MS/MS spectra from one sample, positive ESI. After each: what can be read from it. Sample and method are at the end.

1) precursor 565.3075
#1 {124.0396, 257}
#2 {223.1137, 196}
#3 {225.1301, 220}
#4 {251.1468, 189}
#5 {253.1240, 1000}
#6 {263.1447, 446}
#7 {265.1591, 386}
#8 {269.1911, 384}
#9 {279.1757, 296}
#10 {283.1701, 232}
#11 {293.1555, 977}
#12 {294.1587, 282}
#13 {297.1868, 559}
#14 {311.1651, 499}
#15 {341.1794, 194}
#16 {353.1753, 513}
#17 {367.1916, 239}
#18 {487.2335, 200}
Ion C30H45O10+, likely [M+H]+ of C30H44O10; structure open. A better scan would help confirm this. Retention time: 167 s.
Peak formulas, by exact mass: 223.1137 C16H15O+; 251.1468 C11H23O6+; 253.1240 C17H17O2+; 263.1447 C19H19O+; 265.1591 C19H21O+; 269.1911 C19H25O+; 279.1757 C20H23O+; 283.1701 C19H23O2+; 311.1651 C20H23O3+; 341.1794 C14H29O9+; 367.1916 C16H31O9+ (C14H14O lost); 487.2335 C27H35O8+ (C3H10O2 lost)

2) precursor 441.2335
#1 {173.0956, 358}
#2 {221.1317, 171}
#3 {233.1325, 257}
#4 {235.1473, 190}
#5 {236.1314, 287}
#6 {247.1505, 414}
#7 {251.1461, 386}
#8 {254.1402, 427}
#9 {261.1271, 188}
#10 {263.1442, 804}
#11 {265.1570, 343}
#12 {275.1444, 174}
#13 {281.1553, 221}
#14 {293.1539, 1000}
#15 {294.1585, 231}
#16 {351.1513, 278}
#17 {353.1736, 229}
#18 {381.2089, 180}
Losses from the precursor: C2H4O2 to 381.2089. Retention time: 202 s.

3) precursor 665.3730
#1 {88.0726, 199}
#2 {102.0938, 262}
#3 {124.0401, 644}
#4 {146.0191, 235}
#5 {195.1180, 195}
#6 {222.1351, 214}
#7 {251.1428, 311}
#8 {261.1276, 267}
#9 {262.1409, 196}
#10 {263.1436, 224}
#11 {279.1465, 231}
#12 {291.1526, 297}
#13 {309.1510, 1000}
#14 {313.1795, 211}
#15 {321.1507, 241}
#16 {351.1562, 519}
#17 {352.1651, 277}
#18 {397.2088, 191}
Not annotated. Retention time: 202 s.

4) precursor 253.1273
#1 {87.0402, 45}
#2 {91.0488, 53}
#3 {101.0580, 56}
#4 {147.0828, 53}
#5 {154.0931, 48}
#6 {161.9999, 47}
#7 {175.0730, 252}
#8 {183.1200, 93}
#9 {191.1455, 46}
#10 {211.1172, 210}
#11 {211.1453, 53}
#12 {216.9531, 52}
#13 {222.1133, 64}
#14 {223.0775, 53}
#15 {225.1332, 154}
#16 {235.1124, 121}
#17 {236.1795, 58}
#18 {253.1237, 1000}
Losses from the precursor: CO to 225.1332, C2H2O to 211.1172. Retention time: 204 s.

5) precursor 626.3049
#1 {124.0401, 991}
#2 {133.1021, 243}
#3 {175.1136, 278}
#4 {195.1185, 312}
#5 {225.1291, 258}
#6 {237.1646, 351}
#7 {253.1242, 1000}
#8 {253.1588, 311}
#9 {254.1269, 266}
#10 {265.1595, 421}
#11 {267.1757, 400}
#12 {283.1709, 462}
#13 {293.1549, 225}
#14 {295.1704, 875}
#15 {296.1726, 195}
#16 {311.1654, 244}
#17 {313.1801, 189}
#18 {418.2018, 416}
Tentative formulas, best first: C31H49NO10P+ 0.08. Retention time: 204 s.

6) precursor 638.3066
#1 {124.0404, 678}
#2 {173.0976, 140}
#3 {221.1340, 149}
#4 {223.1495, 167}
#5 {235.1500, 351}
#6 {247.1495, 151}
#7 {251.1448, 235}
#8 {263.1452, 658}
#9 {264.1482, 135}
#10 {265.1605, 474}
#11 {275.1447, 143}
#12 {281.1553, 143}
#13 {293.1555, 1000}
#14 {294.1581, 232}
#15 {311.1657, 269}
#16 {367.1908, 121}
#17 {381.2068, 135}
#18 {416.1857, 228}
Tentative formulas, best first: C32H49NO10P+ 0.15. Retention time: 209 s.

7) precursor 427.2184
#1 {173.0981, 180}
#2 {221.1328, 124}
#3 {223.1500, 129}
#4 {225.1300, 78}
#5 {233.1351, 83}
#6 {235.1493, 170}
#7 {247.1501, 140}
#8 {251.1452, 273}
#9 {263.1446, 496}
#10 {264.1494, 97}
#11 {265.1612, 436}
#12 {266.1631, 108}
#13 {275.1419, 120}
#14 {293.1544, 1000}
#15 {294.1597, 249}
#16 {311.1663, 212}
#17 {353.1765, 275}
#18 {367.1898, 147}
Reads as calcium adduct ion (CaC17H39O9+). Retention time: 212 s.

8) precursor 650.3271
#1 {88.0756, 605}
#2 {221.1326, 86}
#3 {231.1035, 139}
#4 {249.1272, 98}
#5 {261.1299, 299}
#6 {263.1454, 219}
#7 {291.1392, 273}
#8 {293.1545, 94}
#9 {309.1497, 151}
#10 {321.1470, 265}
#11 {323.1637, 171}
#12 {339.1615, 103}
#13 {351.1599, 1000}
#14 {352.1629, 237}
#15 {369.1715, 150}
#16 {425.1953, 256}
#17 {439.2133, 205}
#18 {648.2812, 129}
By mass alone: 88.0756 C4H10NO+. Tentative formulas, best first: C30H53NO12P+ 0.11. Retention time: 223 s.

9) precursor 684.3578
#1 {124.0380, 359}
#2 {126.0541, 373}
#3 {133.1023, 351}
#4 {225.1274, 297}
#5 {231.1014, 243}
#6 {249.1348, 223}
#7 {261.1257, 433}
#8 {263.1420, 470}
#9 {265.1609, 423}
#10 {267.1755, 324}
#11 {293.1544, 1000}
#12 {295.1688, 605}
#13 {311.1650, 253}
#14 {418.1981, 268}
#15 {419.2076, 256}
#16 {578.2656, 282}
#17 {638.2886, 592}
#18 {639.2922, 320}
Tentative formulas, best first: C34H54NO13+ 0.11. Retention time: 223 s.

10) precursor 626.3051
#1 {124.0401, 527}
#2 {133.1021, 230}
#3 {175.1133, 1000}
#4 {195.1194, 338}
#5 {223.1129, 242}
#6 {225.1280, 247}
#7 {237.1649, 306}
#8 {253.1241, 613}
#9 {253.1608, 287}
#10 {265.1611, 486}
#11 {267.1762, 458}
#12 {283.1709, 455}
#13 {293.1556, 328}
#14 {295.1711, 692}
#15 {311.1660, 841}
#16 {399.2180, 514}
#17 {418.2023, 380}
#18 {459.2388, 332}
Tentative formulas, best first: C27H48NO15+ 0.11. Retention time: 231 s.

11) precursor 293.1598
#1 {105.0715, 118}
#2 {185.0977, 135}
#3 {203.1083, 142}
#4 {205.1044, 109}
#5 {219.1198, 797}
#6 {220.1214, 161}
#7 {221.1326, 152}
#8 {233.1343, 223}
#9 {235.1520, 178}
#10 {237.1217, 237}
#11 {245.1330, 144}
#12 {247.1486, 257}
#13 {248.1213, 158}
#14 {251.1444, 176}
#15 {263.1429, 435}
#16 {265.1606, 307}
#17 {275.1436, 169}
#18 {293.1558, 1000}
Tentative formulas, best first: C17H25O2S+ 0.14. Retention time: 233 s.

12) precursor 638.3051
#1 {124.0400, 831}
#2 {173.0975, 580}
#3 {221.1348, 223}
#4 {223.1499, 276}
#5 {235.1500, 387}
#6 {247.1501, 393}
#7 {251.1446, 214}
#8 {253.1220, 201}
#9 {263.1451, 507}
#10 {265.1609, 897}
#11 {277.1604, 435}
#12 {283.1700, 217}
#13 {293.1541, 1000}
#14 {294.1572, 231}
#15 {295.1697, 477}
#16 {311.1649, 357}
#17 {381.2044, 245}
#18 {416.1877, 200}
Ion C35H44NO10+, likely [M+H]+ of C35H43NO10; structure open. Retention time: 246 s.
Peak formulas, by exact mass: 124.0400 C6H6NO2+; 173.0975 C12H13O+; 223.1499 C17H19+; 235.1500 C18H19+; 247.1501 C19H19+; 251.1446 C18H19O+; 253.1220 C17H17O2+; 263.1451 C19H19O+; 277.1604 C20H21O+; 283.1700 C19H23O2+; 293.1541 C20H21O2+; 295.1697 C20H23O2+; 311.1649 C20H23O3+; 381.2044 C24H29O4+
Possible structures for C35H43NO10 [M+H]+ (probability): C=C(C)C1C=CC(OC(=O)c2cccnc2)C23COC(C)(C(=O)C4(OC(C)=O)CC(C)C(OC(=O)CC)C4C2OC(=O)CCC)C13: 0.10; C=C(C)C1C=CC(OC(=O)c2ccccn2)C23COC(C)(C(=O)C4(OC(C)=O)CC(C)C(OC(=O)CC)C4C2OC(=O)CCC)C13: 0.05; C=C(C)C1C=CC(OC(=O)c2cccnc2)C23COC(C)(C(=O)C4(OC(C)=O)CC(C)C(OC(=O)CCC)C4C2OC(=O)CC)C13: 0.05; C=C(C)C1C=CC(OC(=O)c2ccccn2)C23COC(C)(C(=O)C4(OC(C)=O)CC(C)C(OC(=O)CCC)C4C2OC(=O)CC)C13: 0.04; something else: 0.76

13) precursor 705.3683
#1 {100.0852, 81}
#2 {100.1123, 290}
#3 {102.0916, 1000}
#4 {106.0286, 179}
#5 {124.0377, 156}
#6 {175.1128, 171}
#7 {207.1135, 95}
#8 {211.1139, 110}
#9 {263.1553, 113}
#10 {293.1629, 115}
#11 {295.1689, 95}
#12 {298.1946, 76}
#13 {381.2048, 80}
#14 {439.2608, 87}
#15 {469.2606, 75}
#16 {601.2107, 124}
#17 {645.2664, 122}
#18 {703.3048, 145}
By mass alone: 100.1123 C6H14N+, 100.0852 C4H10N3+. Retention time: 250 s.

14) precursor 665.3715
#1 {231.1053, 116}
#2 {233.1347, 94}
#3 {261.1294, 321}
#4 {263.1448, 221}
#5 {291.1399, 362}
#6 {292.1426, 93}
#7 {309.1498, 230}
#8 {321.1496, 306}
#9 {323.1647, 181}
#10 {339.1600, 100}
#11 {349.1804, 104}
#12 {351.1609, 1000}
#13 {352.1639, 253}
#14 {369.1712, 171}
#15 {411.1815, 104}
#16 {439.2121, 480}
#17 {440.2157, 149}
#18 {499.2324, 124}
Tentative formulas, best first: C39H53O9+ 0.14. Retention time: 253 s.

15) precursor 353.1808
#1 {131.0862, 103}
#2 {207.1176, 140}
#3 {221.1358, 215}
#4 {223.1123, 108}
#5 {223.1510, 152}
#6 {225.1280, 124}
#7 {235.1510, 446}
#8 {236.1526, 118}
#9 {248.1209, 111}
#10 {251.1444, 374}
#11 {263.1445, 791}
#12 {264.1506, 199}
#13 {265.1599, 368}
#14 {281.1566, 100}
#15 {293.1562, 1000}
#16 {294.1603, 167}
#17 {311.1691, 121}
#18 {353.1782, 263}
Losses from the precursor: C2H2O to 311.1691, C5H8O4 to 221.1358. Retention time: 270 s.

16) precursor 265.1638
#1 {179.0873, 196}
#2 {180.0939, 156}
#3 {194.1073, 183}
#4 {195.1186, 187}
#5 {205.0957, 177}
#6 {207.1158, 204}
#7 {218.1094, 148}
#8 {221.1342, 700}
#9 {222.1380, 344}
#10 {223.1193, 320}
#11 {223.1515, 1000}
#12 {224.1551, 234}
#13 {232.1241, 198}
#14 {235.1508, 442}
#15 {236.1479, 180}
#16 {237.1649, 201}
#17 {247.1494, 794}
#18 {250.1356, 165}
Losses from the precursor: CH2O to 235.1508, C2H2O to 223.1515. Retention time: 273 s.

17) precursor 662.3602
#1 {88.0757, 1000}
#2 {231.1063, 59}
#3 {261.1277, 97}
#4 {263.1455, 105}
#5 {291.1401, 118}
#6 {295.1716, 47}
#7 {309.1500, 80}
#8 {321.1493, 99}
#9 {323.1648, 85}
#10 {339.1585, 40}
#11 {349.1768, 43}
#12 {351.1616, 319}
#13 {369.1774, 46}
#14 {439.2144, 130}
By mass alone: 88.0757 C4H10NO+. Tentative formulas, best first: C28H56NO16+ 0.08. Retention time: 276 s.

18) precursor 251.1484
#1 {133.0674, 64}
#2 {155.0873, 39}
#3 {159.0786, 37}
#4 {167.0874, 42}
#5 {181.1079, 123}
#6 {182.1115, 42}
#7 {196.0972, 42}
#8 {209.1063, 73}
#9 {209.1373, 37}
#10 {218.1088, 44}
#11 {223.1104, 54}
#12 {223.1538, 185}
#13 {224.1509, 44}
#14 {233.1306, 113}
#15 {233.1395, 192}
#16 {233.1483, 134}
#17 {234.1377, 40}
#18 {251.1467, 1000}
Losses from the precursor: H2O to 233.1395, CO to 223.1538, C2H2O to 209.1373. Retention time: 278 s.

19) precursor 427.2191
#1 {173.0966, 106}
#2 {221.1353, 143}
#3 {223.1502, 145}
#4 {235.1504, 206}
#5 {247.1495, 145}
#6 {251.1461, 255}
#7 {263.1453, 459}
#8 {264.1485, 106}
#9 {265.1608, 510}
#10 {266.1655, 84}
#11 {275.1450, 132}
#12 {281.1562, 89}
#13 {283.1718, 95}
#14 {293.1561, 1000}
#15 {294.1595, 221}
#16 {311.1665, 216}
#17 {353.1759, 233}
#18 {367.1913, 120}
Reads as calcium adduct ion (CaC17H39O9+). Retention time: 282 s.

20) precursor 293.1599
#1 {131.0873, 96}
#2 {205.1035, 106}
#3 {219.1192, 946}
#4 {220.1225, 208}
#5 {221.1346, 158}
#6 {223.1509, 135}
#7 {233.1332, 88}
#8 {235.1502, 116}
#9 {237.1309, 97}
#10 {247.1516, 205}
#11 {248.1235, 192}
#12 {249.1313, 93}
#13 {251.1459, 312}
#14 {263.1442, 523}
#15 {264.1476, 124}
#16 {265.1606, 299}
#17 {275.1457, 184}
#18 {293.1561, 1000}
Losses from the precursor: CH2O2 to 247.1516. Tentative formulas, best first: C17H25O2S+ 0.45. Retention time: 285 s.

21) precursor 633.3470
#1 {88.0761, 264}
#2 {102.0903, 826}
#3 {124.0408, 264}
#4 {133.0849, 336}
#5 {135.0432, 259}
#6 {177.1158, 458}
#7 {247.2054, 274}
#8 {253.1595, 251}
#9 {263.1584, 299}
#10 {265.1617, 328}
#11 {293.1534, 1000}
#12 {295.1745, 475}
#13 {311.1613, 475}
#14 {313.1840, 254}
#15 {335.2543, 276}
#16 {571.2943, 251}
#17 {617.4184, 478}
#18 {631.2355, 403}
By mass alone: 88.0761 C4H10NO+. Retention time: 298 s.

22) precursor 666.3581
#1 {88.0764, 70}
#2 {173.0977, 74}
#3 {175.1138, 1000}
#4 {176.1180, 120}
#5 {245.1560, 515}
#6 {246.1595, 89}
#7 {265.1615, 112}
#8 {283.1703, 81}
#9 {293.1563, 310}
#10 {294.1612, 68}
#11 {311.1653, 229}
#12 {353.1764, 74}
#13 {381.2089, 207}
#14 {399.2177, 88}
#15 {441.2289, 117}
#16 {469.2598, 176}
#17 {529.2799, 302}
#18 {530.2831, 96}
By mass alone: 88.0764 C4H10NO+. Tentative formulas, best first: C31H57NO12P+ 0.09. Retention time: 307 s.

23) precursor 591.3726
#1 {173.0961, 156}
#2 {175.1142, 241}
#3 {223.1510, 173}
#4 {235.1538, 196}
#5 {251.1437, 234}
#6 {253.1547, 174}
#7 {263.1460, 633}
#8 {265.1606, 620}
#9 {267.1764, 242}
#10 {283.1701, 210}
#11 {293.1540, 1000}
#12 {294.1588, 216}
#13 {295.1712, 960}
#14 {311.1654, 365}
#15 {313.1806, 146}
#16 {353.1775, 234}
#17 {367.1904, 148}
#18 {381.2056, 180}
Tentative formulas, best first: C34H55O6S+ 0.18. Retention time: 307 s.

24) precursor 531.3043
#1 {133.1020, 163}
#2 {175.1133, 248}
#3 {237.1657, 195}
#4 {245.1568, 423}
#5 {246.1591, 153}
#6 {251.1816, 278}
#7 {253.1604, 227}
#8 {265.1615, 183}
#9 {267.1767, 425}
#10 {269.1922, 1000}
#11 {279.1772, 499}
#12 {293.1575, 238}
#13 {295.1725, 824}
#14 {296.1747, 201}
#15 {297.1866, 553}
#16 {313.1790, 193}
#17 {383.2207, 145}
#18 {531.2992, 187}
Tentative composition C29H43N2O7+. Another ion of the same compound would help confirm this. Retention time: 308 s.
Peak formulas, by exact mass: 133.1020 C10H13+; 175.1133 C12H15O+; 237.1657 C18H21+; 251.1816 C19H23+; 253.1604 C18H21O+; 265.1615 C12H25O6+; 269.1922 C19H25O+; 279.1772 C13H27O6+; 293.1575 C13H25O7+; 295.1725 C13H27O7+; 313.1790 C20H25O3+; 531.2992 precursor

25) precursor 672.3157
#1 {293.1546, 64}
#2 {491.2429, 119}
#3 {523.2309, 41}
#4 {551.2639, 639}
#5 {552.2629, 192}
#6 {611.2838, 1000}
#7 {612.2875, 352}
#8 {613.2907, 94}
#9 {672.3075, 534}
Tentative formulas, best first: C39H46NO9+ 0.17. Retention time: 309 s.

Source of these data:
Organism or sample type: Euphorbia myrsinites
MS platform: Maxis II q-TOF
Study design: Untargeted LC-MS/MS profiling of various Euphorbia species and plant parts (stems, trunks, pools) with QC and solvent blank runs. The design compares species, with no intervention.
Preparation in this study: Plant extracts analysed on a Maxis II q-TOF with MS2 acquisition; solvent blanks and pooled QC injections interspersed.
Run details: material: stem
Study: Various plant parts
MassIVE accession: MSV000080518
